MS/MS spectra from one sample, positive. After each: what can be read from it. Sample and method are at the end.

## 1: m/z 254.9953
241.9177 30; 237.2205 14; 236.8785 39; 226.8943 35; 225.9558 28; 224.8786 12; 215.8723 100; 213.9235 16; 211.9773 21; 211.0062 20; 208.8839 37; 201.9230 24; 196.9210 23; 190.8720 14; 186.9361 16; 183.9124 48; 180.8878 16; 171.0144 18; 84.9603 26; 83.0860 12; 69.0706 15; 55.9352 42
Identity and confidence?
Likely inorganic or metal-containing ion. The spectrum may be mixed. Retention 0.9 min. CE 40.

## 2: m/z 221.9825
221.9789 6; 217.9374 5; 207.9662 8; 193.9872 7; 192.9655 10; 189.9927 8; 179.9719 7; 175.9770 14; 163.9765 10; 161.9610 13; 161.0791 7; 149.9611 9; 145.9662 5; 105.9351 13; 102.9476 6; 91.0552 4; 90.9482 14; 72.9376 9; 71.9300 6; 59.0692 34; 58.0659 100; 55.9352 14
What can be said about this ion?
Likely inorganic or metal-containing ion. The spectrum may be mixed. Retention 0.9 min. CE 40.

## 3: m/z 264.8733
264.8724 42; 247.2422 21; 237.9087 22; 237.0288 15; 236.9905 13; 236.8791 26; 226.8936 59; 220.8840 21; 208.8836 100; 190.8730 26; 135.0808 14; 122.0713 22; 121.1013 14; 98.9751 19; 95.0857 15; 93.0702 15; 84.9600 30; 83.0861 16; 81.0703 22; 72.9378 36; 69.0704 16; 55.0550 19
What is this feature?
Fragments with one fitting formula: 55.0550 C4H7+. The spectrum may be mixed. Retention 0.9 min. CE 40.

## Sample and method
Sample origin: Triticum aestivum
Instrument: Thermo Q Exactive HF-X Orbitrap
Sample: extract: 80% methanol; method: positive polarity, C18; material: grain; strain: Zhengmai 7698; chromatography: Reversed phase; Thermo Hypersil GOLD C18 (100 x 2.1mm, 1.9um); sample source: wheat grains
Study: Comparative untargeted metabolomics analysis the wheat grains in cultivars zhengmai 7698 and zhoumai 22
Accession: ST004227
